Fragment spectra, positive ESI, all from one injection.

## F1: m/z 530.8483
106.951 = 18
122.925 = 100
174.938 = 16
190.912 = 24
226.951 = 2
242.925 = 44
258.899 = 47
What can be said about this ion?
Reads as inorganic or metal-containing ion. Eluted at 108 s.

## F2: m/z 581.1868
73.029 = 13 C3H5O2+
261.039 = 14 C13H9O6+
287.056 = 14 C15H11O6+
299.055 = 48 C16H11O6+
305.066 = 12 C15H13O7+
329.066 = 100 C17H13O7+
339.079 = 9 C8H19O14+
351.086 = 11
353.065 = 63
383.075 = 38
395.069 = 23
395.114 = 10
407.106 = 17
413.084 = 35
419.112 = 9 C24H19O7+
431.092 = 43
449.108 = 58 C21H21O11+
461.126 = 9
Identity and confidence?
Ion C27H33O14+, likely [M+H]+ of C27H32O14; structure open. A better scan would help confirm this. Eluted at 239 s.

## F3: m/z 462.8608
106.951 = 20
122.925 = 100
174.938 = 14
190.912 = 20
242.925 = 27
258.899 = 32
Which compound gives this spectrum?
Reads as inorganic or metal-containing ion. Eluted at 108 s.

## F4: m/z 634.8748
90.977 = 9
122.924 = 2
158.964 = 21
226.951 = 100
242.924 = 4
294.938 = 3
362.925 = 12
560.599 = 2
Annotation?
Reads as inorganic or metal-containing ion. Eluted at 108 s.

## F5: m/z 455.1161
54.909 = 1
131.129 = 5
149.021 = 2 C6H6NaO3+
157.108 = 4
281.081 = 2 C17H13O4+
311.072 = 2
315.755 = 2
329.084 = 12 C12H18NaO9+
393.115 = 4 C17H22NaO9+ loss of CH2O3
395.095 = 5 C16H20NaO10+ loss of C2H4O2
455.116 = 100 C18H24NaO12+ precursor
Best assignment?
Likely Licoagroside B, Cc1occc(=O)c1OC1OC(COC(=O)CC(C)(O)CC(=O)O)C(O)C(O)C1O or a close isomer (C18H24O12, [M+Na]+). Eluted at 220 s.
Candidates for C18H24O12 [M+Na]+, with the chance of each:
Licoagroside B, Cc1occc(=O)c1OC1OC(COC(=O)CC(C)(O)CC(=O)O)C(O)C(O)C1O 76%
something else 24%

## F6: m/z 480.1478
100.076 = 14 C5H10NO+
146.081 = 51 C6H12NO3+
208.015 = 26
226.024 = 15 C11H7NaO4+•
279.051 = 63 C13H11O7+
291.087 = 17 C15H15O6+
297.062 = 100 C13H13O8+
307.077 = 51
309.060 = 10 C14H13O8+
325.088 = 10
335.075 = 32
335.117 = 11
336.275 = 13
336.316 = 16
346.160 = 23
353.087 = 43 C16H17O9+
434.142 = 12 C19H25NNaO9+ loss of CH2O2
480.149 = 16 C20H27NNaO11+ precursor
Annotation?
Ion formula probably C20H27NNaO11+. Another ion of the same compound would help confirm this. Eluted at 112 s.

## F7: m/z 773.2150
71.050 = 7 C4H7O+
85.029 = 10 C4H5O2+
129.055 = 5 C6H9O3+
303.050 = 100 C15H11O7+
319.044 = 2
465.102 = 24 C21H21O12+
Identity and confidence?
Ion C33H41O21+, likely [M+H]+ of C33H40O21; structure open. Eluted at 115 s.
Candidates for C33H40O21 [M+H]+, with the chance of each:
CC1OC(OC2C(Oc3c(-c4ccc(O)c(O)c4)oc4cc(OC5OC(CO)C(O)C(O)C5O)cc(O)c4c3=O)OC(CO)C(O)C2O)C(O)C(O)C1O 8%
CC1OC(OCC2OC(Oc3c(-c4ccc(O)cc4)oc4cc(O)c(OC5OC(CO)C(O)C(O)C5O)c(O)c4c3=O)C(O)C(O)C2O)C(O)C(O)C1O 4%
CC1OC(OCC2OC(Oc3cc(O)c4c(=O)c(OC5OC(CO)C(O)C(O)C5O)c(-c5ccc(O)c(O)c5)oc4c3)C(O)C(O)C2O)C(O)C(O)C1O 3%
something else 85%

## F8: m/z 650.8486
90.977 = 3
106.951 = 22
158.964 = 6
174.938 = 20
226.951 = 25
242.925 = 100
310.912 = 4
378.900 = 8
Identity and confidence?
Reads as inorganic or metal-containing ion. Eluted at 108 s.

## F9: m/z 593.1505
85.029 = 73 C4H5O2+
129.055 = 34 C6H9O3+
269.045 = 8 C15H9O5+
297.039 = 14 C16H9O6+
299.055 = 48 C16H11O6+
323.054 = 15 C18H11O6+
327.050 = 65 C17H11O7+
351.049 = 19 C19H11O7+
353.063 = 11
365.064 = 12 C20H13O7+
381.061 = 21 C20H13O8+
383.076 = 12 C20H15O8+
393.060 = 12
401.087 = 14 C20H17O9+
411.071 = 13 C21H15O9+
419.097 = 21 C20H19O10+
429.080 = 29 C21H17O10+
447.092 = 100 C21H19O11+
What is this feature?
Ion C27H29O15+, likely [M+H]+ of C27H28O15; structure open. Eluted at 230 s.
Candidates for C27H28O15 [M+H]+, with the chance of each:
CC1OC(O)(c2c(O)cc3oc(-c4ccc(O)c(O)c4)cc(=O)c3c2O)C(OC2OC(C)C(O)C(O)C2O)C(=O)C1O 7%
CC1OC(OC2C(c3c(O)cc4oc5oc6cc(O)ccc6c5c(=O)c4c3O)OC(CO)C(O)C2O)C(O)C(O)C1O (in silico) 3%
something else 90%

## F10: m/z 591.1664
57.034 = 9 C3H5O+
71.050 = 75 C4H7O+
85.029 = 100 C4H5O2+
129.055 = 46 C6H9O3+
269.044 = 17
297.040 = 16 C16H9O6+
299.055 = 44 C16H11O6+
315.055 = 8
323.056 = 16 C18H11O6+
327.050 = 48 C17H11O7+
337.068 = 9 C17H14NaO6+
351.049 = 17 C17H12NaO7+
381.061 = 17
393.065 = 9
395.754 = 8
411.073 = 8 C12H20NaO14+
429.081 = 16 C19H18NaO10+
447.091 = 38
What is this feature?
Ion formula probably C26H32NaO14+. A better scan would help confirm this. Eluted at 225 s.
Candidates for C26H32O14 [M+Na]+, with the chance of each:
O=C(OCc1ccccc1)c1c(OC2OC(CO)C(O)C(O)C2O)cccc1OC1OC(CO)C(O)C(O)C1O 13%
O=C(OCc1ccccc1)c1cccc(OC2OC(CO)C(O)C(O)C2O)c1OC1OC(CO)C(O)C(O)C1O 6%
something else 81%

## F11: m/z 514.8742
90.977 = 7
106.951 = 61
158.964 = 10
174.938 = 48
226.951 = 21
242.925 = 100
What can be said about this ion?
Reads as inorganic or metal-containing ion. Eluted at 107 s.

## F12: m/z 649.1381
82.912 = 6
157.154 = 4
185.042 = 16 C6H10NaO5+
225.170 = 5
325.031 = 13 C15H10NaO7+
336.185 = 8
336.223 = 13
336.298 = 5
425.391 = 7
487.018 = 7
487.085 = 100 C21H20NaO12+
649.138 = 79 C27H30NaO17+ precursor
Best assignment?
Likely Quercetin-3,4'-O-di-beta-glucoside, O=c1c(OC2OC(CO)C(O)C(O)C2O)c(-c2ccc(OC3OC(CO)C(O)C(O)C3O)c(O)c2)oc2cc(O)cc(O)c12 or a close isomer (C27H30O17, [M+Na]+). Eluted at 206 s.
Candidates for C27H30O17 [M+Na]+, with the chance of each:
q-Gal-glu, O=c1c(OC2OC(CO)C(O)C(O)C2O)c(-c2ccc(O)c(O)c2)oc2cc(OC3OC(CO)C(O)C(O)C3O)cc(O)c12 10%
Quercetin 7,4'-diglucoside, O=c1c(O)c(-c2ccc(OC3OC(CO)C(O)C(O)C3O)c(O)c2)oc2cc(OC3OC(CO)C(O)C(O)C3O)cc(O)c12 4%
Linocinamarin, O=c1c(OC2OC(CO)C(O)C(O)C2O)c(-c2ccc(O)cc2)oc2c(OC3OC(CO)C(O)C(O)C3O)c(O)cc(O)c12 4%
Quercetin-3,4'-O-di-beta-glucoside, O=c1c(OC2OC(CO)C(O)C(O)C2O)c(-c2ccc(OC3OC(CO)C(O)C(O)C3O)c(O)c2)oc2cc(O)cc(O)c12 3%
something else 79%

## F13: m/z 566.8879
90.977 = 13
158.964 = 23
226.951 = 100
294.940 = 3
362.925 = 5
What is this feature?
Reads as inorganic or metal-containing ion. Eluted at 107 s.

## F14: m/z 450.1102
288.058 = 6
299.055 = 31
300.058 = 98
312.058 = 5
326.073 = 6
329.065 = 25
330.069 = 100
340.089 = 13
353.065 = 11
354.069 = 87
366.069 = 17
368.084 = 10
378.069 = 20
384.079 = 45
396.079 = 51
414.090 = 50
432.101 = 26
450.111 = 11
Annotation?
Losses from the precursor: H2O to 432.101, 2 H2O to 414.090, 3 H2O to 396.079. Ranked ion formulas (unconfirmed): C21H21N3NaO5S+ (score 0.18, explains 98%). Eluted at 242 s.

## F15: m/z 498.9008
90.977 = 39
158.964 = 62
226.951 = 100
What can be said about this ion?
Likely salt cluster ion: C7H3O10F6Na6+. Eluted at 107 s.

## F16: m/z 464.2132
57.034 = 4 C3H5O+
71.050 = 44 C4H7O+
75.045 = 6 C3H7O2+
83.050 = 4 C5H7O+
85.029 = 100 C4H5O2+
111.044 = 5 C6H7O2+
121.065 = 9 C8H9O+
127.039 = 8 C6H7O3+
129.055 = 83 C6H9O3+
145.050 = 7 C6H9O4+
146.082 = 4
147.065 = 39 C6H11O4+
164.092 = 14 C6H14NO4+
187.075 = 8 C12H11O2+
205.086 = 10 C12H13O3+
267.122 = 4 C14H19O5+
336.202 = 7 C15H30NO7+
425.408 = 4
What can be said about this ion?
[M+NH4]+ of C20H30O11; a weak lead is CC1OC(OCC2OC(OCCc3ccc(O)cc3)C(O)C(O)C2O)C(O)C(O)C1O or something close to it. Likely class: Organooxygen compounds. Eluted at 207 s.
Candidates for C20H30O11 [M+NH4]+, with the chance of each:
crosatoside B, CC1OC(OC2C(OCCc3ccc(O)cc3)OC(CO)C(O)C2O)C(O)C(O)C1O 8%
CC1OC(OCC2OC(Oc3ccc(CCO)cc3)C(O)C(O)C2O)C(O)C(O)C1O 7%
CC1OC(OCC2OC(OCCc3ccc(O)cc3)C(O)C(O)C2O)C(O)C(O)C1O 5%
something else 80%

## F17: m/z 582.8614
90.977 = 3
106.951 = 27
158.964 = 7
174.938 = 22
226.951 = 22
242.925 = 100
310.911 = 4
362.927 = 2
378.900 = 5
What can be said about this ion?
Reads as inorganic or metal-containing ion. Eluted at 107 s.

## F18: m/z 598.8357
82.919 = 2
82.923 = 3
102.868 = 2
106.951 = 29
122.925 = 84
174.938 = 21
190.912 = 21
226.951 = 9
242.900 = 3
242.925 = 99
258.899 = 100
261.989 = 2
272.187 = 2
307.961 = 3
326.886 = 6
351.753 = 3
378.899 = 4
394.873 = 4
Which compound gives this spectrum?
Reads as inorganic or metal-containing ion. Eluted at 108 s.

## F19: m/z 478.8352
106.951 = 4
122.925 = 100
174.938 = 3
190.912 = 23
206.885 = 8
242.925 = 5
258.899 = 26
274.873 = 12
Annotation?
Reads as inorganic or metal-containing ion. Eluted at 109 s.

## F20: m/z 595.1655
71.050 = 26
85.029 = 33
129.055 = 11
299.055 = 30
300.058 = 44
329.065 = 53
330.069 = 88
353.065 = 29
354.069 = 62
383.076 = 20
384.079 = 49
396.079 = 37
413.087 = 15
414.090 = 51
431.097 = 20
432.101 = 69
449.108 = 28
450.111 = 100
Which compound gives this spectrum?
Ion formula C27H31O15+; adduct and structure open. Some main peaks are unassigned, so the spectrum may be mixed. Eluted at 226 s.

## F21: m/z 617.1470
71.050 = 2
85.029 = 2
351.047 = 7 C17H12NaO7+
368.076 = 3
381.058 = 8 C18H14NaO8+
435.068 = 6 C21H16NaO9+
453.079 = 49 C21H18NaO10+
471.090 = 91 C21H20NaO11+
497.103 = 5
599.137 = 4 C27H28NaO14+ loss of H2O
617.147 = 100 C27H30NaO15+ precursor
Best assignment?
Likely 2''-O-rhamnosylisoorietin, CC1OC(OC2C(c3c(O)cc4oc(-c5ccc(O)c(O)c5)cc(=O)c4c3O)OC(CO)C(O)C2O)C(O)C(O)C1O or a close isomer (C27H30O15, [M+Na]+). Eluted at 228 s.
Candidates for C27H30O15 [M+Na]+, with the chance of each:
2''-O-rhamnosylisoorietin, CC1OC(OC2C(c3c(O)cc4oc(-c5ccc(O)c(O)c5)cc(=O)c4c3O)OC(CO)C(O)C2O)C(O)C(O)C1O 26%
Orientin 2''-O-rhamnoside, CC1OC(OC2C(c3c(O)cc(O)c4c(=O)cc(-c5ccc(O)c(O)c5)oc34)OC(CO)C(O)C2O)C(O)C(O)C1O 6%
CC1OC(OC2C(c3c(O)cc(O)c4c(=O)c(O)c(-c5ccc(O)cc5)oc34)OC(CO)C(O)C2O)C(O)C(O)C1O 3%
something else 65%

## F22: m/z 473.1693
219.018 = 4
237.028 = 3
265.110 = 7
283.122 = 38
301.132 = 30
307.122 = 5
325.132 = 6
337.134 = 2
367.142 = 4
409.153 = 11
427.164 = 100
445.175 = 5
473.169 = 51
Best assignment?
Losses from the precursor: CH2O2 to 427.164, CH2O2 + H2O to 409.153. Ranked ion formulas (unconfirmed): C27H25N2O6+ (score 0.27, explains 93%). Eluted at 239 s.

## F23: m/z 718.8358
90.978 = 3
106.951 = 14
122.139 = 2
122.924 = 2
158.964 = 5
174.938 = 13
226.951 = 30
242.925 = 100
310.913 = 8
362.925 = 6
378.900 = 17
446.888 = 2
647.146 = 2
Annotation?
Likely salt cluster ion: C10H10O20Na10K+. Eluted at 108 s.

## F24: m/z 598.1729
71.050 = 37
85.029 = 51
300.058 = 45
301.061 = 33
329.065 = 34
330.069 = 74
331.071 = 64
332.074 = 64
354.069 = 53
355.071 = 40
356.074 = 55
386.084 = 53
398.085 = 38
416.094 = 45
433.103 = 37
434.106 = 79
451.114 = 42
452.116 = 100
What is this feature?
Losses from the precursor: C6H10O4 to 452.116. By mass alone: 85.029 C4H5O2+, 71.050 C4H7O+. Eluted at 242 s.

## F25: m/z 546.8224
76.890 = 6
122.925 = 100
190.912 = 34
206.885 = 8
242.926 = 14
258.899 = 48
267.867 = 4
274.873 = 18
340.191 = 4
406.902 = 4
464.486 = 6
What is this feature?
Reads as inorganic or metal-containing ion. Eluted at 109 s.

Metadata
Source: Senegalia roemeriana
Mass spectrometer: Orbitrap Fusion
Setting: botanical garden, adult live plants
Data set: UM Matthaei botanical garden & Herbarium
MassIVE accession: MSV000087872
